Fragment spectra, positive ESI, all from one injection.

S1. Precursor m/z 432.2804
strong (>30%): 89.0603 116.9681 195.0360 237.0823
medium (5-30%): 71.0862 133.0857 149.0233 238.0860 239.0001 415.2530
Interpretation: Ion formula probably C18H42NO10+. Elutes at 10.6 min.

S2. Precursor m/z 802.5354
strong (>30%): 86.0970 [C5H12N+] 146.9815 [C2H5NaO4P+] 184.0731 802.5347 [precursor]
medium (5-30%): 67.0549 [C5H7+] 81.0704 [C6H9+] 93.0703 [C7H9+] 95.0859 [C7H11+] 619.4697 743.4674
Interpretation: The ion is C44H78NNaO8P+. Class: Glycerophospholipids. Estimated probability 0.97. Elutes at 10.7 min.

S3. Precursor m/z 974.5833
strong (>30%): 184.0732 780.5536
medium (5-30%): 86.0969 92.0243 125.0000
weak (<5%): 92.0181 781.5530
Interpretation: Low-mass fragments fit 92.0243 C4H2N3+, 86.0969 C5H12N+. Elutes at 10.7 min.

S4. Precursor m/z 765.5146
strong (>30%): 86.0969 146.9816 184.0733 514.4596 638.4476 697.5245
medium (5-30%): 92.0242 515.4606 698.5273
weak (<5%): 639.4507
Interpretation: Low-mass fragments fit 92.0242 C4H2N3+, 86.0969 C5H12N+. Elutes at 10.8 min.

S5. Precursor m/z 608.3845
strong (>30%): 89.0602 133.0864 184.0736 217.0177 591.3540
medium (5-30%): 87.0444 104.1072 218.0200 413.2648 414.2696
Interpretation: Low-mass fragments fit 133.0864 C6H13O3+, 104.1072 C5H14NO+, 89.0602 C4H9O2+, 87.0444 C4H7O2+. Elutes at 10.9 min.

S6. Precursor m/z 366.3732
strong (>30%): 69.0705 [C5H9+] 83.0861 [C6H11+] 97.1015 [C7H13+] 366.3730 [precursor]
medium (5-30%): 57.0706 [C4H9+] 71.0862 [C5H11+] 81.0704 [C6H9+] 93.0703 [C7H9+] 95.0859 [C7H11+] 349.3452
Interpretation: C24H48NO+; most likely C24H47NO as [M+H]+. No structure assigned. Class: Fatty Acyls. Estimated probability 0.92. Elutes at 10.9 min.

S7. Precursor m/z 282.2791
strong (>30%): 89.0603 282.2788 [precursor]
medium (5-30%): 57.0707 [C4H9+] 69.0705 [C5H9+] 83.0860 [C6H11+] 95.0858 [C7H11+] 97.1016 [C7H13+] 121.1015 [C9H13+] 133.0862 247.2402
Interpretation: The ion is C18H36NO+. Class: Fatty Acyls. Estimated probability 1.00. Elutes at 11.0 min.

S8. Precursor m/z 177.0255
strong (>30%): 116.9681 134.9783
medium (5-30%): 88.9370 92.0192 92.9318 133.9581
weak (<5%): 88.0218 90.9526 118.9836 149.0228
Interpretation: Likely inorganic or metal-containing ion. Estimated probability 0.80. Elutes at 11.0 min.

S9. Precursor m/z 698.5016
strong (>30%): 119.0857 [C9H11+]
medium (5-30%): 81.0705 [C6H9+] 86.0970 92.0218 95.0860 [C7H11+] 135.0805 [C9H11O+] 146.9823 413.3244 514.4583 547.3994 [C33H55O6+]
Interpretation: Ion formula probably C42H68NO7+. Estimated probability 0.64. Elutes at 11.1 min.
Possible structures for C42H64O7 [M+NH4]+ (probability): CCCCCCCCCCCCCCCCCC(=O)OCC(O)C1OC(c2ccc(C)c(C)c2)OC2COC(c3ccc(C)c(C)c3)OC21, p=32%; none of these, p=68%

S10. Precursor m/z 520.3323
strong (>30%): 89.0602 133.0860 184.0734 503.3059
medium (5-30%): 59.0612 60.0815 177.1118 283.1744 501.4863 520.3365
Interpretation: Low-mass fragments fit 133.0860 C6H13O3+, 89.0602 C4H9O2+, 60.0815 C3H10N+. Elutes at 11.3 min.

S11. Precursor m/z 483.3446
strong (>30%): 57.0707 [C4H9+] 71.0862 [C5H11+] 85.1016 [C6H13+] 483.3444 [precursor]
medium (5-30%): 101.0601 [C5H9O2+] 111.0442 [C6H7O2+] 113.1311 129.0547 [C6H9O3+] 147.0658 [C6H11O4+] 461.7344
Interpretation: C29H48NaO4+; most likely C29H48O4 as [M+Na]+. No structure assigned. Class: Benzene and substituted derivatives. This ion alone may not settle the call. Estimated probability 0.87. Elutes at 11.5 min.

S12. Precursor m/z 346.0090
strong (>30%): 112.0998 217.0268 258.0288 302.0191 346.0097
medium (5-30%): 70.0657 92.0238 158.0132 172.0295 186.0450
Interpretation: Neutral losses: CO2 to 302.0191. Low-mass fragments fit 70.0657 C4H8N+. Elutes at 11.5 min.

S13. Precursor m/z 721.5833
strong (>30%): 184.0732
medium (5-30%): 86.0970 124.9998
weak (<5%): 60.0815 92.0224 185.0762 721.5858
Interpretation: Low-mass fragments fit 86.0970 C5H12N+. Formula candidates: C39H82N2O7P+, score 0.08. Elutes at 11.9 min.

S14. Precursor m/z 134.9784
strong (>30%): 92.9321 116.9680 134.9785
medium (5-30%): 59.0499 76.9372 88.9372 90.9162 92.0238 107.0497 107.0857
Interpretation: Likely inorganic or metal-containing ion. Estimated probability 0.80. Elutes at 12.2 min.

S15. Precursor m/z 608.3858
strong (>30%): 89.0603 [C4H9O2+] 133.0861 [C6H13O3+] 217.0177 413.2658
medium (5-30%): 87.0446 [C4H7O2+] 218.0215 393.0340 414.2687 591.3543 608.3776
Interpretation: Likely HO-PEG13-OH, OCCOCCOCCOCCOCCOCCOCCOCCOCCOCCOCCOCCOCCO or a close isomer (C26H54O14, [M+NH4]+). Class: Organooxygen compounds. Estimated probability 0.85. Elutes at 12.2 min.
Possible structures for C26H54O14 [M+NH4]+ (probability): HO-PEG13-OH, OCCOCCOCCOCCOCCOCCOCCOCCOCCOCCOCCOCCOCCO, p=36%; none of these, p=64%

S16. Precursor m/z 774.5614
strong (>30%): 184.0732 [C5H15NO4P+]
medium (5-30%): 86.0970 [C5H12N+] 125.0001 [C2H6O4P+] 575.5058 [C37H67O4+] 774.5645 [precursor]
weak (<5%): 95.0859 [C7H11+]
Interpretation: C42H81NO9P+; most likely C42H80NO9P as [M+H]+. No structure assigned. Class: Glycerophospholipids. Estimated probability 0.86. Elutes at 12.4 min.

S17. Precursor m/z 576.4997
strong (>30%): 67.0550 [C5H7+] 81.0705 [C6H9+] 95.0860 [C7H11+] 109.1013 [C8H13+] 279.2322 [C18H31O2+] 559.4701 576.5032 [precursor]
medium (5-30%): 69.0705 [C5H9+] 83.0862 [C6H11+] 93.0701 [C7H9+]
Interpretation: C36H66NO4+; most likely C36H62O4 as [M+NH4]+. No structure assigned. Estimated probability 0.80. Elutes at 12.5 min.
Possible structures for C36H62O4 [M+NH4]+ (probability): CCCCCC=CCC=CCCCCCCCC(=O)OC(C=CC=CCCCCCCCC(=O)O)CCCCC, p=7%; CCCCCC=CCC=CCCCCCCCC(=O)OC(CCCCCCC=CCC=CCCCCC)C(=O)O, p=6%; none of these, p=87%

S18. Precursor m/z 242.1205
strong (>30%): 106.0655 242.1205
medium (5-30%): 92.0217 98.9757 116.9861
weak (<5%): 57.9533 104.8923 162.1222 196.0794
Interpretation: Neutral losses: C2H6O to 196.0794. Low-mass fragments fit 106.0655 C7H8N+. Elutes at 12.6 min.

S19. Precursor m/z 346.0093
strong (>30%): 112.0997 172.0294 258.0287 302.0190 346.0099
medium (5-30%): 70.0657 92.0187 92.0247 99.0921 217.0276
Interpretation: Low-mass fragments fit 99.0921 C5H11N2+, 92.0247 C4H2N3+, 70.0657 C4H8N+. Elutes at 12.7 min.

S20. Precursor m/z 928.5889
strong (>30%): 651.5340 [C36H76O7P+]
medium (5-30%): 67.0549 [C5H7+] 71.0863 [C5H11+] 79.0548 [C6H7+] 81.0704 [C6H9+] 91.0547 [C7H7+] 93.0704 [C7H9+] 95.0860 [C7H11+] 131.0855 [C10H11+] 652.5367
Interpretation: Ion formula probably C49H87NO13P+. Class: Glycerophospholipids. Estimated probability 0.84. Elutes at 12.8 min.

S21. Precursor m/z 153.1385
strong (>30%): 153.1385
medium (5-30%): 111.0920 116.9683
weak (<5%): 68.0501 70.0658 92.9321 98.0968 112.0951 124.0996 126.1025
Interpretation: The ion is C9H17N2+. Elutes at 13.1 min.

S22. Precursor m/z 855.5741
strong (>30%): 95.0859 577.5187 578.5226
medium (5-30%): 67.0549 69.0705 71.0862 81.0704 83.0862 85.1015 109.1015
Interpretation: Ion formula probably C50H81NO8P+. What was isolated is the M+1 isotope of that ion. Estimated probability 0.52. Elutes at 13.4 min.

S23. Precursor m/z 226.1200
strong (>30%): 86.0970 [C5H12N+] 124.9996 [C2H6O4P+] 184.0731 [C5H15NO4P+ loss of C3H6]
medium (5-30%): 60.0814 [C3H10N+] 84.9603 226.1199 [precursor]
weak (<5%): 98.9847
Interpretation: Ion formula probably C8H21NO4P+. The call may need more than this one scan. Estimated probability 0.78. Elutes at 13.4 min.

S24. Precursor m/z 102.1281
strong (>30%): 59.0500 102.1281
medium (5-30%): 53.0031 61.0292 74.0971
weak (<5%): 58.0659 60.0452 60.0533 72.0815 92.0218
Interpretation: Ion formula probably C6H16N+. Possibly formed in the source. Elutes at 13.5 min.

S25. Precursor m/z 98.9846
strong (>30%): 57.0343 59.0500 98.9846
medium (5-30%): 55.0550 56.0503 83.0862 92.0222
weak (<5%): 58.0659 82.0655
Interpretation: No annotation. Elutes at 13.7 min.

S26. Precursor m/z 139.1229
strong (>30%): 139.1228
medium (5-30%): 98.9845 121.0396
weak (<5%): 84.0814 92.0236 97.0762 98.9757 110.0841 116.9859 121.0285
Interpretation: Ion formula probably C8H15N2+. The call may need more than this one scan. Elutes at 13.9 min.

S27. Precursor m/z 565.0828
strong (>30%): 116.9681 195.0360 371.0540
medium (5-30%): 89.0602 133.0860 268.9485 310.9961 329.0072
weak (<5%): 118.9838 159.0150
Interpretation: Low-mass fragments fit 133.0860 C6H13O3+, 89.0602 C4H9O2+. Elutes at 13.9 min.

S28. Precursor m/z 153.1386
strong (>30%): 153.1384 [precursor]
medium (5-30%): 111.0920 [C6H11N2+ loss of C3H6] 116.9682
weak (<5%): 68.0502 [C4H6N+ loss of C5H11N] 70.0655 [C4H8N+ loss of C5H9N] 92.9320 98.0968 [C6H12N+ loss of C3H5N] 112.0953 124.0992 138.1151
Interpretation: The ion is C9H17N2+. Estimated probability 0.99. Elutes at 14.0 min.

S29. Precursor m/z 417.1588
strong (>30%): 57.0707 [C4H9+] 117.0102 417.1587 [precursor]
medium (5-30%): 147.1166 [C11H15+] 215.1429 [C15H19O+] 223.0516 [C11H12O3P+] 271.2052 279.1145 [C15H20O3P+] 335.1762 361.0962
Interpretation: Tentatively CC(C)(C)c1ccc(OP2OCC3(COP(O)OC3)CO2)c(C(C)(C)C)c1 (C19H30O6P2, [M+H]+). Estimated probability 0.63. Elutes at 14.2 min.
Possible structures for C19H30O6P2 [M+H]+ (probability): CC(C)(C)c1ccc(OP2OCC3(COP(O)OC3)CO2)c(C(C)(C)C)c1, p=63%; none of these, p=37%

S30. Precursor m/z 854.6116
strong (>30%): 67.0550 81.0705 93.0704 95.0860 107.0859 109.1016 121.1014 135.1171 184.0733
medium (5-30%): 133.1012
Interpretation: Low-mass fragments fit 135.1171 C10H15+, 133.1012 C10H13+, 121.1014 C9H13+, 109.1016 C8H13+, 107.0859 C8H11+, 95.0860 C7H11+, 93.0704 C7H9+, 81.0705 C6H9+. Elutes at 14.3 min.

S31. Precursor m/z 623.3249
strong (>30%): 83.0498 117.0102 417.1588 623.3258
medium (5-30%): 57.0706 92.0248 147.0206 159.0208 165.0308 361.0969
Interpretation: Low-mass fragments fit 92.0248 C4H2N3+, 83.0498 C5H7O+. Elutes at 14.3 min.

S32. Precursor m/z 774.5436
strong (>30%): 184.0731 [C5H15NO4P+]
medium (5-30%): 86.0969 [C5H12N+] 124.9998 [C2H6O4P+] 185.0766 385.2734 [C18H42O6P+]
weak (<5%): 60.0815 [C3H10N+] 87.1002 186.0776 390.2757
Interpretation: The ion is C45H77NO7P+. Class: Glycerophospholipids. A better scan would help confirm this. Estimated probability 0.96. Elutes at 14.4 min.

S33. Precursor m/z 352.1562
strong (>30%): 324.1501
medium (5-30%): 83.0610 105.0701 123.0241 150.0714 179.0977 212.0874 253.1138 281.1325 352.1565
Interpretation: Low-mass fragments fit 105.0701 C8H9+, 83.0610 C4H7N2+. Elutes at 14.6 min.

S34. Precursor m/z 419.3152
strong (>30%): 71.0862 [C5H11+] 85.1017 [C6H13+] 149.0231 [C8H5O3+]
medium (5-30%): 57.0706 [C4H9+] 127.1481 [C9H19+]
weak (<5%): 72.9073 92.8570 110.9780 253.1243 286.0437
Interpretation: C26H43O4+; most likely C26H42O4 as [M+H]+. No structure assigned. Class: Benzene and substituted derivatives. Estimated probability 0.98. Elutes at 14.7 min.
Possible structures for C26H42O4 [M+H]+ (probability): Diisononyl phthalate, CC(C)CCCCCCOC(=O)c1ccccc1C(=O)OCCCCCCC(C)C, p=30%; Bis(3,5,5-trimethylhexyl) phthalate, CC(CCOC(=O)c1ccccc1C(=O)OCCC(C)CC(C)(C)C)CC(C)(C)C, p=5%; bis(2,4-dimethylheptyl) benzene-1,2-dicarboxylate, CCCC(C)CC(C)COC(=O)c1ccccc1C(=O)OCC(C)CC(C)CCC, p=3%; none of these, p=62%

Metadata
MS platform: Q-Exactive MS
Study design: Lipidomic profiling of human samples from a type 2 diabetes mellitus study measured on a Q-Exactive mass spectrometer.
Sample: run type: pooled QC
Project: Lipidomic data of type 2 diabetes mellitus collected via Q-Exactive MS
